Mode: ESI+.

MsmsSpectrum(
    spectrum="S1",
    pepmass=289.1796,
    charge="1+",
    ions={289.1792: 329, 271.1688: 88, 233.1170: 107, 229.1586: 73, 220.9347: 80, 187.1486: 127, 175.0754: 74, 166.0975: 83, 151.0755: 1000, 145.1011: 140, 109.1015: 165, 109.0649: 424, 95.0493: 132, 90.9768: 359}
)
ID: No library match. No confident formula. Low-mass fragments fit 145.1011 C11H13+, 109.1015 C8H13+, 109.0649 C7H9O+, 95.0493 C6H7O+. RT 7.9 min.

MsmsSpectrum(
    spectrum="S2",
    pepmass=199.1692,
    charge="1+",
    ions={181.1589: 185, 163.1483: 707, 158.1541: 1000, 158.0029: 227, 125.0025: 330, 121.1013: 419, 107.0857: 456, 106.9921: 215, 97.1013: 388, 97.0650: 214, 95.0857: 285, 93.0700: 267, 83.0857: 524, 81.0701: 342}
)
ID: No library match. No confident formula. Low-mass fragments fit 158.1541 C9H20NO+, 97.1013 C7H13+, 97.0650 C6H9O+, 95.0857 C7H11+, 83.0857 C6H11+, 81.0701 C6H9+. RT 8.2 min.

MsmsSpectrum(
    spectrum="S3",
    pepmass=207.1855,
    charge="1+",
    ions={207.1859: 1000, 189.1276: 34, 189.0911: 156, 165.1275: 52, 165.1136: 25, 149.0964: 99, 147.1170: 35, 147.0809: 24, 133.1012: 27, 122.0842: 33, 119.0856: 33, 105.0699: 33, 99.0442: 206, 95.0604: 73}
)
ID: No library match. No confident formula. Low-mass fragments fit 147.1170 C11H15+, 133.1012 C10H13+, 119.0856 C9H11+, 105.0699 C8H9+, 95.0604 C5H7N2+. RT 7.8 min.

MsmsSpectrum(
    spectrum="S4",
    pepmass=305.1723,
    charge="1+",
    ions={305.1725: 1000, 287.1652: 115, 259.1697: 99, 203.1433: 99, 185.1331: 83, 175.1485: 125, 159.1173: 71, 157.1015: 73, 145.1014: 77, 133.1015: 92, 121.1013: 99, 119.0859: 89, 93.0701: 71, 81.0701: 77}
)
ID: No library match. No confident formula. Low-mass fragments fit 133.1015 C10H13+, 121.1013 C9H13+, 119.0859 C9H11+, 93.0701 C7H9+, 81.0701 C6H9+. RT 8.2 min.

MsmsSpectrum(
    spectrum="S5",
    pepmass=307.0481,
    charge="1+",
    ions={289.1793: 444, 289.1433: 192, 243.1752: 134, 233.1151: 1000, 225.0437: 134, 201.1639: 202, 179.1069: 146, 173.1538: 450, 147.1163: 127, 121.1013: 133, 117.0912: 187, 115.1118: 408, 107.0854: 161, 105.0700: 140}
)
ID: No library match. No confident formula. Low-mass fragments fit 121.1013 C9H13+, 117.0912 C6H13O2+, 107.0854 C8H11+, 105.0700 C8H9+. RT 9.0 min.

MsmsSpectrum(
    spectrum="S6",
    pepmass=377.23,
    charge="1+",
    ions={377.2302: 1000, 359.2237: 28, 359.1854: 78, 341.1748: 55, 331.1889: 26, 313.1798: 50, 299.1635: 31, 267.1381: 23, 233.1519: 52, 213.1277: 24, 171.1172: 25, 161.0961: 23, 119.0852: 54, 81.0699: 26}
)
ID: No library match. No confident formula. Low-mass fragments fit 171.1172 C13H15+, 119.0852 C9H11+, 81.0699 C6H9+. RT 7.7 min.

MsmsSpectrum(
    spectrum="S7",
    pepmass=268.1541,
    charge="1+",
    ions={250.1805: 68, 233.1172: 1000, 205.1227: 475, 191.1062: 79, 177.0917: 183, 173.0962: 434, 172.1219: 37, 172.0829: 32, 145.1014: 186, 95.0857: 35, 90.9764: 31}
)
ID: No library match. No confident formula. Low-mass fragments fit 145.1014 C11H13+. RT 8.1 min.

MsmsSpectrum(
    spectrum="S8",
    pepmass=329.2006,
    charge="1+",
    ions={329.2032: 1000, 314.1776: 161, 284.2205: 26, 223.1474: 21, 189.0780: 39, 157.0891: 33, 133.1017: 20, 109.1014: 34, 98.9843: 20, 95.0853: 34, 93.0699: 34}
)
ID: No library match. No confident formula. Low-mass fragments fit 133.1017 C10H13+, 109.1014 C8H13+, 95.0853 C7H11+, 93.0699 C7H9+. RT 9.3 min.

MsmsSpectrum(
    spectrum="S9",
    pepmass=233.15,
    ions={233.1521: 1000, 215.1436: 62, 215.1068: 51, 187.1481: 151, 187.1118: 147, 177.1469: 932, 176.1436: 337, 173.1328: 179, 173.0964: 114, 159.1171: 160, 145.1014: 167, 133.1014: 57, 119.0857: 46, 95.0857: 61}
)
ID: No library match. No confident formula. Low-mass fragments fit 95.0857 C7H11+. RT 8.0 min.

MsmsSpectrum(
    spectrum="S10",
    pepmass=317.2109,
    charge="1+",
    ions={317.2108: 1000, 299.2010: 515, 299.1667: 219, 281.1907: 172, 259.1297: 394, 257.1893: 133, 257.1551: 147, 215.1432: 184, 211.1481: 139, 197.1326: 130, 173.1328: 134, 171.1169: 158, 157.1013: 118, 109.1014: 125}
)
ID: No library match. No confident formula. Low-mass fragments fit 173.1328 C13H17+, 171.1169 C13H15+, 157.1013 C12H13+, 109.1014 C8H13+. RT 8.8 min.

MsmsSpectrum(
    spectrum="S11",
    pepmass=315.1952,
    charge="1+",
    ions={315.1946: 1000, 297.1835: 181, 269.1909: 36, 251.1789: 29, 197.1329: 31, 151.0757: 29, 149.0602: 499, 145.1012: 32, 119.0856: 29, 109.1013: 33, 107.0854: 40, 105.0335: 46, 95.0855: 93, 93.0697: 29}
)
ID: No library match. No confident formula. Low-mass fragments fit 145.1012 C11H13+, 119.0856 C9H11+, 109.1013 C8H13+, 107.0854 C8H11+, 95.0855 C7H11+, 93.0697 C7H9+. RT 8.8 min.

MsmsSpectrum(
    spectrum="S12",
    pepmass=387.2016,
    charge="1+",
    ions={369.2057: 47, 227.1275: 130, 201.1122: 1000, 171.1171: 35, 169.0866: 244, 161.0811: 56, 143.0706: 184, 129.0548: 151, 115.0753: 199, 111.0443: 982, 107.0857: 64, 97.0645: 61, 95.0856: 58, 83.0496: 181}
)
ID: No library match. No confident formula. Low-mass fragments fit 169.0866 C9H13O3+, 143.0706 C7H11O3+, 129.0548 C6H9O3+, 115.0753 C6H11O2+, 111.0443 C6H7O2+, 107.0857 C8H11+, 95.0856 C7H11+, 83.0496 C5H7O+. RT 8.3 min.

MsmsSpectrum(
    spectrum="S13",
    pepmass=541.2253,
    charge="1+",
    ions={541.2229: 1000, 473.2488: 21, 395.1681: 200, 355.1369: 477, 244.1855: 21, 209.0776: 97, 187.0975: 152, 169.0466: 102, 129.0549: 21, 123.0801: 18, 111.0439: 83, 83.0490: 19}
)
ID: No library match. No confident formula. RT 8.3 min.

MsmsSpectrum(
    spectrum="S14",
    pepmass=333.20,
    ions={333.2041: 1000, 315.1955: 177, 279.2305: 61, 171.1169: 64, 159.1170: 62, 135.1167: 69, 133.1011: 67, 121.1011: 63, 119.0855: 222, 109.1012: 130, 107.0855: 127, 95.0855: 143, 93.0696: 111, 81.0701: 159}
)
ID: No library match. No confident formula. Low-mass fragments fit 171.1169 C13H15+, 159.1170 C12H15+, 135.1167 C10H15+, 133.1011 C10H13+, 121.1011 C9H13+, 119.0855 C9H11+, 109.1012 C8H13+, 107.0855 C8H11+, 95.0855 C7H11+, 93.0696 C7H9+, 81.0701 C6H9+. RT 9.1 min.

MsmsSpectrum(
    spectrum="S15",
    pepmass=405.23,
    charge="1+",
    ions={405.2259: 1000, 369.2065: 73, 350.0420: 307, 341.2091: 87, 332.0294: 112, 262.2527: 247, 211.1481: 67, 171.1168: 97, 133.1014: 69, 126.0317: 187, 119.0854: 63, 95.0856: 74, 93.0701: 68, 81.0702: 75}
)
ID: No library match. No confident formula. Low-mass fragments fit 171.1168 C13H15+, 133.1014 C10H13+, 119.0854 C9H11+, 95.0856 C7H11+, 93.0701 C7H9+, 81.0702 C6H9+. RT 8.5 min.

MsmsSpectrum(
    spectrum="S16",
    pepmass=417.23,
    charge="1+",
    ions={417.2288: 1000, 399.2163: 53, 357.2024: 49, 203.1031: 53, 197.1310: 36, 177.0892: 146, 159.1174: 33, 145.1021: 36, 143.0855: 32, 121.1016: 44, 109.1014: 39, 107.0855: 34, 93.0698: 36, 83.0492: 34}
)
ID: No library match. No confident formula. Low-mass fragments fit 159.1174 C12H15+, 143.0855 C11H11+, 121.1016 C9H13+, 109.1014 C8H13+, 107.0855 C8H11+, 93.0698 C7H9+, 83.0492 C5H7O+. RT 8.5 min.

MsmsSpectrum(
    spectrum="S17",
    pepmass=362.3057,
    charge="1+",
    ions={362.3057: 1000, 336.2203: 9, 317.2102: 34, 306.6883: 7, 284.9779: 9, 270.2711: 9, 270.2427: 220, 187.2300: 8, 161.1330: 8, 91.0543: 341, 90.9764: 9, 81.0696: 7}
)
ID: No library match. No confident formula. Low-mass fragments fit 91.0543 C7H7+. RT 8.7 min.

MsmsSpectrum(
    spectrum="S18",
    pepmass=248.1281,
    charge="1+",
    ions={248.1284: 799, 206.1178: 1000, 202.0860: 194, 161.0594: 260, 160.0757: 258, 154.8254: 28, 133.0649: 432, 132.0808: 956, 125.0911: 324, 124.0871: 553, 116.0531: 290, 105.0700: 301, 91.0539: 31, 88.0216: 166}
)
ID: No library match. No confident formula. Low-mass fragments fit 132.0808 C9H10N+, 124.0871 C6H10N3+, 105.0700 C8H9+. RT 8.7 min.

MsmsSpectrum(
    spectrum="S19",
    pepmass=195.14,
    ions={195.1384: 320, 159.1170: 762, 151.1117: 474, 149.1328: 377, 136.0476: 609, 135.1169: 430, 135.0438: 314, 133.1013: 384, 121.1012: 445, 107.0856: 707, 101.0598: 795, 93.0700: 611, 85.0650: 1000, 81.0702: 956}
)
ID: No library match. No confident formula. Low-mass fragments fit 149.1328 C11H17+, 135.1169 C10H15+, 133.1013 C10H13+, 121.1012 C9H13+, 107.0856 C8H11+, 101.0598 C5H9O2+, 93.0700 C7H9+, 85.0650 C5H9O+, 81.0702 C6H9+. RT 8.8 min.

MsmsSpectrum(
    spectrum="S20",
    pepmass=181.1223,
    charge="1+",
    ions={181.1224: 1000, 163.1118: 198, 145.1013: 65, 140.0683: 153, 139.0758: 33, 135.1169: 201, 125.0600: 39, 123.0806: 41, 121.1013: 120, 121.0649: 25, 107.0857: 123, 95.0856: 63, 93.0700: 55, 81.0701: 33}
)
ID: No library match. No confident formula. Low-mass fragments fit 163.1118 C11H15O+, 139.0758 C8H11O2+, 135.1169 C10H15+, 125.0600 C7H9O2+, 123.0806 C8H11O+, 121.1013 C9H13+, 121.0649 C8H9O+, 107.0857 C8H11+, 95.0856 C7H11+, 93.0700 C7H9+, 81.0701 C6H9+. RT 7.9 min.

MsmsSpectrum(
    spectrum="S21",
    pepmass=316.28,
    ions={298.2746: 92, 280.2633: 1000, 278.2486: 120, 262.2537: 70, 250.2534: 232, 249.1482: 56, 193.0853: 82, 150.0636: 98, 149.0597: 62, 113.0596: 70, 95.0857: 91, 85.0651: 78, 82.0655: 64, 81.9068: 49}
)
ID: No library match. No confident formula. Low-mass fragments fit 113.0596 C6H9O2+, 95.0857 C7H11+, 85.0651 C5H9O+, 82.0655 C5H8N+. RT 9.0 min.

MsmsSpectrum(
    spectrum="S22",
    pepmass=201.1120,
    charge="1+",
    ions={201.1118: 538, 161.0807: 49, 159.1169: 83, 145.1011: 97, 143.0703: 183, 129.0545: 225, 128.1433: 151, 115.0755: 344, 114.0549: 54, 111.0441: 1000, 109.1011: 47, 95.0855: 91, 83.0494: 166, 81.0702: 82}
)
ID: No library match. No confident formula. Low-mass fragments fit 143.0703 C7H11O3+, 129.0545 C6H9O3+, 115.0755 C6H11O2+, 111.0441 C6H7O2+, 95.0855 C7H11+, 83.0494 C5H7O+, 81.0702 C6H9+. RT 9.2 min.

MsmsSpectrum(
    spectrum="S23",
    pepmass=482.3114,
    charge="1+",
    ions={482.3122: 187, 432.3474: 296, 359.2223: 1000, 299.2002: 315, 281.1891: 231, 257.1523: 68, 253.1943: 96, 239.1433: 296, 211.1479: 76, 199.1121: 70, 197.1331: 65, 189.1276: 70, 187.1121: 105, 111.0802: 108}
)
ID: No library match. No confident formula. RT 8.4 min.

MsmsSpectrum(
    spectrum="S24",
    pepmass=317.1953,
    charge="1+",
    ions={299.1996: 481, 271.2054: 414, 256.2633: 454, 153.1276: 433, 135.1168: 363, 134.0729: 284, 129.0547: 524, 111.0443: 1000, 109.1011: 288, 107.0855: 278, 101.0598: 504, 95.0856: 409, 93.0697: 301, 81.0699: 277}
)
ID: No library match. No confident formula. Low-mass fragments fit 153.1276 C10H17O+, 135.1168 C10H15+, 129.0547 C6H9O3+, 111.0443 C6H7O2+, 109.1011 C8H13+, 107.0855 C8H11+, 101.0598 C5H9O2+, 95.0856 C7H11+, 93.0697 C7H9+, 81.0699 C6H9+. RT 8.6 min.

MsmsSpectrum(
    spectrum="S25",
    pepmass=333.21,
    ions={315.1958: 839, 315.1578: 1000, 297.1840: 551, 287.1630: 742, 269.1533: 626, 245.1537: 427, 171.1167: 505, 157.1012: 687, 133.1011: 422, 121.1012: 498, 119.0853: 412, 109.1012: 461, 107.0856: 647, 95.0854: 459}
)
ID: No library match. No confident formula. Low-mass fragments fit 171.1167 C13H15+, 157.1012 C12H13+, 133.1011 C10H13+, 121.1012 C9H13+, 119.0853 C9H11+, 109.1012 C8H13+, 107.0856 C8H11+, 95.0854 C7H11+. RT 7.7 min.

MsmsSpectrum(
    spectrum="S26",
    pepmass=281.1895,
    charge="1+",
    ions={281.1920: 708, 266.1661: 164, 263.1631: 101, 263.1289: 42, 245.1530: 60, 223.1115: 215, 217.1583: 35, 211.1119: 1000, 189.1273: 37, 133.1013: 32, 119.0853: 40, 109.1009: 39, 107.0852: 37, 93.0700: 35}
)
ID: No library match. No confident formula. RT 7.8 min.

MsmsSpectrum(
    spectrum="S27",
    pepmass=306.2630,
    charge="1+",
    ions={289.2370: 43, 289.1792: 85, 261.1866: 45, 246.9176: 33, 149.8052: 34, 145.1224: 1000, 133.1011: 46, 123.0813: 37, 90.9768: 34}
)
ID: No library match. No confident formula. Low-mass fragments fit 145.1224 C8H17O2+. RT 9.3 min.

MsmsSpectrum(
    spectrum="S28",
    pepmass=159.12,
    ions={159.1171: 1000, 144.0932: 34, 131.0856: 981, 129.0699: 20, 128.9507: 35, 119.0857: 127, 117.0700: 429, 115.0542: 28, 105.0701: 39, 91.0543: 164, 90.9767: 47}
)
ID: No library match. No confident formula. RT 8.8 min.

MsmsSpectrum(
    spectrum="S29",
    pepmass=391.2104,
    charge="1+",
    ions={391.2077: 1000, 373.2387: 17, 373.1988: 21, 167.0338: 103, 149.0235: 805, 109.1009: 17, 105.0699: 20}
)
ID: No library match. No confident formula. RT 8.8 min.

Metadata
Source given for the study: environmental samples
MS platform: Q Exactive
Preparation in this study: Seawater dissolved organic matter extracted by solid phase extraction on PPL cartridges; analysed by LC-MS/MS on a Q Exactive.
Extract: PPL solid phase extraction
Setting: coral reef
Material: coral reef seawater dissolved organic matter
Study: Coral Reef DOM - HRAMP
MassIVE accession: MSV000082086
